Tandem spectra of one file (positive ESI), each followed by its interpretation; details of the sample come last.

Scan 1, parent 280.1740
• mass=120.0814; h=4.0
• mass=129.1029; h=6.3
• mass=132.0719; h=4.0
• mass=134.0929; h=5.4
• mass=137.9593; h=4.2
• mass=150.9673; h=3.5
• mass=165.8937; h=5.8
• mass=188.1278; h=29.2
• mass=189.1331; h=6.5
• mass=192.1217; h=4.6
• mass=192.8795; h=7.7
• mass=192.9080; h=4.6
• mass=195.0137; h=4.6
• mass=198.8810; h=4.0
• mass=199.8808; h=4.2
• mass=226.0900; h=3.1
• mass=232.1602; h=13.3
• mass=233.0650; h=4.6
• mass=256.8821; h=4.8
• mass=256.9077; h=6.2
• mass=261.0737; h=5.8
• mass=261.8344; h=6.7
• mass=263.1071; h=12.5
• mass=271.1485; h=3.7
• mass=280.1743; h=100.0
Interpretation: Small ions: 129.1029 C6H13N2O+, 120.0814 C8H10N+. RT 50 s.

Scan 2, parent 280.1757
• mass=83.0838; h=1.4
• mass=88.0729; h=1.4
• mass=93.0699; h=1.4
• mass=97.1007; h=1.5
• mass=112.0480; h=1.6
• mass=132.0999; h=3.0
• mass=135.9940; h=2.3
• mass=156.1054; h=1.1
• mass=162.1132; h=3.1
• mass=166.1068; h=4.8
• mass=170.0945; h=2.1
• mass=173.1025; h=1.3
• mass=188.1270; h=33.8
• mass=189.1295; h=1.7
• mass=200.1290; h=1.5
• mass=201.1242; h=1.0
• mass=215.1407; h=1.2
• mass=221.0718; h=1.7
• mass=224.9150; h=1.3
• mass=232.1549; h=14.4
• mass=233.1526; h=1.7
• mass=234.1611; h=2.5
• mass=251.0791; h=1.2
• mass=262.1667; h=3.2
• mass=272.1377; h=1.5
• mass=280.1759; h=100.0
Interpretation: Candidate ion formulas, none certain: C12H26NO6+, score 0.89. If right, neutral C12H25NO6, [M+H]+. Under C12H26NO6+: peaks explained: 232.1549 C11H22NO4+, 200.1290 C10H18NO3+, 188.1270 C9H18NO3+, 166.1068 C6H16NO4+, 97.1007 C7H13+, 93.0699 C7H9+. RT 62 s.

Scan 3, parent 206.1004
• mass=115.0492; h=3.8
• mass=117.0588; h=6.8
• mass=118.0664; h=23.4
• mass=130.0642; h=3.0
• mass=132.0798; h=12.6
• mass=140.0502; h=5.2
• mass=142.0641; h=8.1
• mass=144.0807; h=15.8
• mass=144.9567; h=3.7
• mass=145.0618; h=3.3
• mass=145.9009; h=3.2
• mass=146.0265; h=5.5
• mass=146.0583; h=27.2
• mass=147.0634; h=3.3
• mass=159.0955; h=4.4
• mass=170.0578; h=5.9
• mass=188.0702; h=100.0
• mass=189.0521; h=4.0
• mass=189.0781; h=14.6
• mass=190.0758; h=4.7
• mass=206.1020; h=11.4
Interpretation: Small ions: 144.0807 C10H10N+, 132.0798 C9H10N+. RT 85 s.

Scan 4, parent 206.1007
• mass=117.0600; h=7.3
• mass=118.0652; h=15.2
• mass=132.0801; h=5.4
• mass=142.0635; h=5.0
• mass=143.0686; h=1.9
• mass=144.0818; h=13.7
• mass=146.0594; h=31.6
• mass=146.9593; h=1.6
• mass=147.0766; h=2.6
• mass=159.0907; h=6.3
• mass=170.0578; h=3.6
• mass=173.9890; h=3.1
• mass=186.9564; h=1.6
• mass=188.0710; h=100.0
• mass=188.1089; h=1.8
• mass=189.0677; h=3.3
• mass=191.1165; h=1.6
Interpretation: Small ions: 132.0801 C9H10N+, 118.0652 C8H8N+. RT 87 s.

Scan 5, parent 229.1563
• mass=86.0947; h=12.2
• mass=116.0704; h=100.0; label=C5H10NO2+
• mass=117.0684; h=9.0
• mass=120.0595; h=10.4
• mass=131.9944; h=6.1
• mass=135.9435; h=5.6
• mass=148.0619; h=6.6
• mass=155.0405; h=9.3
• mass=159.1559; h=7.4
• mass=163.9375; h=13.8
• mass=186.9564; h=16.5
• mass=195.1154; h=9.0
• mass=196.0486; h=8.8
• mass=202.9438; h=13.0
• mass=229.1538; h=58.0; label=C11H21N2O3+ (precursor)
Interpretation: Ion C11H21N2O3+, likely [M+H]+ of C11H20N2O3; structure open. A better scan would help confirm this. RT 107 s.

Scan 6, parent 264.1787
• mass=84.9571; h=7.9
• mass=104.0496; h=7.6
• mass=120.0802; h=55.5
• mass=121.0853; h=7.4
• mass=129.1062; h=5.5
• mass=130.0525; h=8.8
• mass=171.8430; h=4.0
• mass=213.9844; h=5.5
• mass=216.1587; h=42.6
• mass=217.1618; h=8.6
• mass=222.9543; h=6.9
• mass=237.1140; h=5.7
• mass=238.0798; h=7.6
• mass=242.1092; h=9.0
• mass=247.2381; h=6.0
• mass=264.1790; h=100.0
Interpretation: Small ions: 120.0802 C8H10N+, 104.0496 C7H6N+. Candidate ion formulas, none certain: C12H26NO5+, score 0.16. RT 127 s.

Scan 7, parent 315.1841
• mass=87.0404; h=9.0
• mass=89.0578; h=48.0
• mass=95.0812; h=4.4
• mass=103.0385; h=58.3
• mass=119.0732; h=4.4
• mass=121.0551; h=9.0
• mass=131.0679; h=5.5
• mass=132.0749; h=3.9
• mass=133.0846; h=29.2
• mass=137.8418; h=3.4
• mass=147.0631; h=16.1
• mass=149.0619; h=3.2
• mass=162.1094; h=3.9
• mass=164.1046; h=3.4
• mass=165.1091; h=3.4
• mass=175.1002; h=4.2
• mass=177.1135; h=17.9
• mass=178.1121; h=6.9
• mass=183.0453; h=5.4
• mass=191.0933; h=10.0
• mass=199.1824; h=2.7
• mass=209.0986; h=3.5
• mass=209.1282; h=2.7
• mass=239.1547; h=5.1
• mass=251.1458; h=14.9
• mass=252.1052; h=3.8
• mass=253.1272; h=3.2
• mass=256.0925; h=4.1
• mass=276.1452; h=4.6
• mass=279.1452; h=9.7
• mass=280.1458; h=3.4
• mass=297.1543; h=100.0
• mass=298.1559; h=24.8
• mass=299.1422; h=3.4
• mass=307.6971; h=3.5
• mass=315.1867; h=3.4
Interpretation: Probably not a sample metabolite as such: magnesium adduct ion, MgC15H31O3S+. RT 131 s.

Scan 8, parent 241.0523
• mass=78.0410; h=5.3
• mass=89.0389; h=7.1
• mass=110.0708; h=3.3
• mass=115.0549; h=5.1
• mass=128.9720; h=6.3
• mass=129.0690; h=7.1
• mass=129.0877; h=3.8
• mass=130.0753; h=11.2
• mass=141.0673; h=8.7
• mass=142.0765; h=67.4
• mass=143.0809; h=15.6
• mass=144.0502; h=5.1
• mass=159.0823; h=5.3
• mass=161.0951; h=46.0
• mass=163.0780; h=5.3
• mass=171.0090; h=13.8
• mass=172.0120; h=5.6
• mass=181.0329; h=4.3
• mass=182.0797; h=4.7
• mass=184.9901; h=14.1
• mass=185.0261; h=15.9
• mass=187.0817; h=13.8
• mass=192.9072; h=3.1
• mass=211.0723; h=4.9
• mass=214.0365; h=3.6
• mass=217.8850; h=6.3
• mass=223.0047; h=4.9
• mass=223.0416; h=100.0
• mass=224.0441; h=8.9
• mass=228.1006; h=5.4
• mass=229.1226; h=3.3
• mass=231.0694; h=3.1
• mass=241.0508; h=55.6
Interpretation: Neutral losses: H2O to 223.0416, C4H8 to 184.9901, SO3 to 161.0951. Candidate ion formulas, none certain: C11H13O4S+, score 0.81. If right, neutral C11H12O4S, [M+H]+. Under C11H13O4S+: fragments: 223.0416 C11H11O3S+, 185.0261 C8H9O3S+, 184.9901 C7H5O4S+, 161.0951 C11H13O+, 129.0690 C10H9+, 115.0549 C9H7+, 89.0389 C7H5+. RT 138 s.

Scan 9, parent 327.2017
• mass=79.0227; h=3.5
• mass=84.0438; h=3.4
• mass=86.0987; h=5.4
• mass=89.0594; h=100.0; label=C4H9O2+
• mass=103.0426; h=5.0
• mass=107.0684; h=2.5
• mass=119.0917; h=2.9
• mass=120.0852; h=3.7
• mass=131.0706; h=2.2
• mass=133.0855; h=68.6; label=C6H13O3+
• mass=139.0777; h=2.8
• mass=139.0932; h=3.4
• mass=153.0538; h=3.2
• mass=162.0765; h=2.8
• mass=164.0306; h=2.4
• mass=177.0717; h=2.5
• mass=177.1093; h=18.2
• mass=188.0898; h=2.7
• mass=192.1174; h=3.6
• mass=195.1257; h=2.4
• mass=199.1102; h=3.0
• mass=204.1324; h=2.4
• mass=211.1443; h=2.0
• mass=216.0953; h=2.4
• mass=221.1353; h=3.2
• mass=228.1323; h=2.8
• mass=239.1486; h=11.4; label=C10H23O6+
• mass=239.9134; h=2.4
• mass=240.1350; h=4.0
• mass=245.0014; h=2.5
• mass=263.0419; h=2.7
• mass=272.9525; h=3.9
• mass=283.1795; h=13.5
• mass=309.1891; h=4.0; label=C14H29O7+
• mass=315.0998; h=2.7
• mass=327.2005; h=57.6; label=C14H31O8+ (precursor)
Interpretation: Tentatively heptaethylene glycol, OCCOCCOCCOCCOCCOCCOCCO (C14H30O8, [M+H]+). A better scan would help confirm this. RT 140 s.
Candidates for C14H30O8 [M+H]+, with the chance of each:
  heptaethylene glycol, OCCOCCOCCOCCOCCOCCOCCO, p=54%
  none of these, p=46%

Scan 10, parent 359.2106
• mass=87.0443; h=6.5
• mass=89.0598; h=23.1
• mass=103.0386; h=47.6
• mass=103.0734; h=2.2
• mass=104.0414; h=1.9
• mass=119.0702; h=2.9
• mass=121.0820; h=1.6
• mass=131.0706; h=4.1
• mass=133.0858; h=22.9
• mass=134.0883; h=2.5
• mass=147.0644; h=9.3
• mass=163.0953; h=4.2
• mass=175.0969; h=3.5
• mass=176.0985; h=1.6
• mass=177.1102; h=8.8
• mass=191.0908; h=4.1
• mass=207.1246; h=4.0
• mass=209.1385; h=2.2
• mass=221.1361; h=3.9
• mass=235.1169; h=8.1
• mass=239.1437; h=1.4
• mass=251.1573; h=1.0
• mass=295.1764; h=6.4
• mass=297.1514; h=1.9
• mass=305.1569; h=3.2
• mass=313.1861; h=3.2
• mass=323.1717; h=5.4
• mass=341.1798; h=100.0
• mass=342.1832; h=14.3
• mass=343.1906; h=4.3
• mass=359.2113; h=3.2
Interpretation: Probably not a sample metabolite as such: magnesium adduct ion, MgC17H35O4S+. RT 142 s.

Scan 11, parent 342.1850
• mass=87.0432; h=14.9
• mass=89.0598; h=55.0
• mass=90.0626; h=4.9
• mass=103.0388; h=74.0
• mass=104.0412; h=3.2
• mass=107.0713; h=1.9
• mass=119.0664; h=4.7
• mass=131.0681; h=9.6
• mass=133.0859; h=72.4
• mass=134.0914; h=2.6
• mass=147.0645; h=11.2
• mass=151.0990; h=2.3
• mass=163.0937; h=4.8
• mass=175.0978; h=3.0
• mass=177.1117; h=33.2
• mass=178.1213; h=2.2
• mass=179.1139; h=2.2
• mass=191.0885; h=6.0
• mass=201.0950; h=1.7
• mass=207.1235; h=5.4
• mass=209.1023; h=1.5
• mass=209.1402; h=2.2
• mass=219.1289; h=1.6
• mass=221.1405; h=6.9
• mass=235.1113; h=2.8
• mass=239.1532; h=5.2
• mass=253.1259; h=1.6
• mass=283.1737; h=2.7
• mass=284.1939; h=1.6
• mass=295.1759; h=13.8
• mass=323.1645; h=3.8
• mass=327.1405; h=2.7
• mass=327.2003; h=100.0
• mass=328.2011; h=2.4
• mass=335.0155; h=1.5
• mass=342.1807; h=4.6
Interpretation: Probably not a sample metabolite as such: magnesium adduct ion, MgC18H28N3S+. RT 142 s.

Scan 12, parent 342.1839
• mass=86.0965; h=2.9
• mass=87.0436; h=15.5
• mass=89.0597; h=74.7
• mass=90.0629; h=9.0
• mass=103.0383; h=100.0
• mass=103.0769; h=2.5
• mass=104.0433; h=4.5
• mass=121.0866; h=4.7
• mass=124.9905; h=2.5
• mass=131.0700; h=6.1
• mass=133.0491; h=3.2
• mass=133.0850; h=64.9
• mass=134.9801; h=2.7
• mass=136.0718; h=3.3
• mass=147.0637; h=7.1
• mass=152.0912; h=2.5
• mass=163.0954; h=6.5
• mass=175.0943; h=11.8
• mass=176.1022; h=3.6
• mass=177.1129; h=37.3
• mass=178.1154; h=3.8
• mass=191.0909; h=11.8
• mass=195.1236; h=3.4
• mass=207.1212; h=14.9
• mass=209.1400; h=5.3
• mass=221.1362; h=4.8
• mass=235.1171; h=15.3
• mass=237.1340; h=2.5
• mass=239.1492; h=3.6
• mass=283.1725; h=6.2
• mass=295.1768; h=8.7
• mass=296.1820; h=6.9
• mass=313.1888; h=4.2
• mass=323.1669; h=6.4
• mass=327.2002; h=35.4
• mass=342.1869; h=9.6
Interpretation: Probably not a sample metabolite as such: magnesium adduct ion, MgC18H28N3S+. RT 144 s.

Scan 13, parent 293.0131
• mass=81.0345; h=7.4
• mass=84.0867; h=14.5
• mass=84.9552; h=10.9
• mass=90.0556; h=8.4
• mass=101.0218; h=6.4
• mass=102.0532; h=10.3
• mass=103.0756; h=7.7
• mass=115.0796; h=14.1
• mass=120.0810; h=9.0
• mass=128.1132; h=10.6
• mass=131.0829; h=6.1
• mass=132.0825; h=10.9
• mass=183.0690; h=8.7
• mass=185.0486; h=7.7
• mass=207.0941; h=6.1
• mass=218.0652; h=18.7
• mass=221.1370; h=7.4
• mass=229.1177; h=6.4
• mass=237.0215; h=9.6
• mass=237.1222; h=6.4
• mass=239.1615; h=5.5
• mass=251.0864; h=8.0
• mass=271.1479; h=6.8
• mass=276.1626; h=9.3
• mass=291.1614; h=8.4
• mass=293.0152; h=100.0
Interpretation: Best ion formula, uncertain: C9H10N4NaO2S2+. Another ion of the same compound would help confirm this. RT 149 s.

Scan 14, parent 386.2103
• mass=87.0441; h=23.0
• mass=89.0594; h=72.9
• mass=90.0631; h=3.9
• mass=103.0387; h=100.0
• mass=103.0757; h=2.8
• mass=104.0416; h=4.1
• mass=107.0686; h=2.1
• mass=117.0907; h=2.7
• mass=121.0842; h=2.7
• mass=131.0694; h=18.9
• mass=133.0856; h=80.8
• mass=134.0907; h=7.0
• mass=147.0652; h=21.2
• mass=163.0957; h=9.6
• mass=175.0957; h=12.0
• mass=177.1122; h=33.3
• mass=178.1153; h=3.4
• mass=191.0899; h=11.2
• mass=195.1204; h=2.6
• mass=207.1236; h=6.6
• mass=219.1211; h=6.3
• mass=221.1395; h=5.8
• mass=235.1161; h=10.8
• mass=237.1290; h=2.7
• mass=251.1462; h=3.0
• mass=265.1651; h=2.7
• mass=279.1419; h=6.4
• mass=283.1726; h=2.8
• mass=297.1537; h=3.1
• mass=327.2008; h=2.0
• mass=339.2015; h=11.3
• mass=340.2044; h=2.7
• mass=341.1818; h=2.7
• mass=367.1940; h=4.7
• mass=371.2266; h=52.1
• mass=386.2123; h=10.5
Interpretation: Probably not a sample metabolite as such: magnesium adduct ion, MgC13H34N2O9+. RT 150 s.

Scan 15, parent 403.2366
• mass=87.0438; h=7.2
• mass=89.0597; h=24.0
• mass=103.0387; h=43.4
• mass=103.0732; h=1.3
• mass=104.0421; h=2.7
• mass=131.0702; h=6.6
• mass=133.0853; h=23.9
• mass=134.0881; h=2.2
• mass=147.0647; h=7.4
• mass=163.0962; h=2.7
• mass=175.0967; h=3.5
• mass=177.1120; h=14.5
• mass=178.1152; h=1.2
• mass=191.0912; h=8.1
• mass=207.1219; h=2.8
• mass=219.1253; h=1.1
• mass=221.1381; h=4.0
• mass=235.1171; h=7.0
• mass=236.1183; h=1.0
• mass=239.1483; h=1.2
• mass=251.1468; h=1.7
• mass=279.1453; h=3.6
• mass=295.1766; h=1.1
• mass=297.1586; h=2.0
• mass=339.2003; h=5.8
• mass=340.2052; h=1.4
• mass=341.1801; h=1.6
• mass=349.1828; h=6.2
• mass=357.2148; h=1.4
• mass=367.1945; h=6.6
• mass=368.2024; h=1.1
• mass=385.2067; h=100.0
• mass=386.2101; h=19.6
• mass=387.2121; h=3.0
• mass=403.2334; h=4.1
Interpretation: Probably not a sample metabolite as such: magnesium adduct ion, MgC14H36N4O6Na+. RT 151 s.

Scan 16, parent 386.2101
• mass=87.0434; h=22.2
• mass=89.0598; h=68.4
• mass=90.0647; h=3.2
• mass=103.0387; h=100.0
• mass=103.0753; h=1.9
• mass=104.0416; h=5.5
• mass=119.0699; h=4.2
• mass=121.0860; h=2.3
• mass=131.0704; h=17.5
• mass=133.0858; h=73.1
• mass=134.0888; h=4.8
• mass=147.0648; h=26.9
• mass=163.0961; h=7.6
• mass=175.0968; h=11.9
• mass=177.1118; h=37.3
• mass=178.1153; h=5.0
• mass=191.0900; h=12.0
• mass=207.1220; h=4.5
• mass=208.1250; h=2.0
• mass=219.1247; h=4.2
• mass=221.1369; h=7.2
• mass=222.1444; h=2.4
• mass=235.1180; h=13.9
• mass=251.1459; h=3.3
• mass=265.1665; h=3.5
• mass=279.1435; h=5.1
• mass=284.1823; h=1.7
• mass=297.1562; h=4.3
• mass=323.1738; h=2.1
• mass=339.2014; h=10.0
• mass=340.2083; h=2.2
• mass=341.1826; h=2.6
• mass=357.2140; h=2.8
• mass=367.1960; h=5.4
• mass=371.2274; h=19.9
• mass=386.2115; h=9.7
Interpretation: Probably not a sample metabolite as such: magnesium adduct ion, MgC13H34N2O9+. RT 151 s.

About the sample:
Source: Homo sapiens
Instrument: maXis
Study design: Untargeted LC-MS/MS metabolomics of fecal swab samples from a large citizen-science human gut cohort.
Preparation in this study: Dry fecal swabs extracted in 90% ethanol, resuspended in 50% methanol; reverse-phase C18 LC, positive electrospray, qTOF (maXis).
Clinical group: unhealthy (not otherwise specified)
Extract: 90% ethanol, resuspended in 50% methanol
Material: feces
Data set: AmericanGut3K dataset
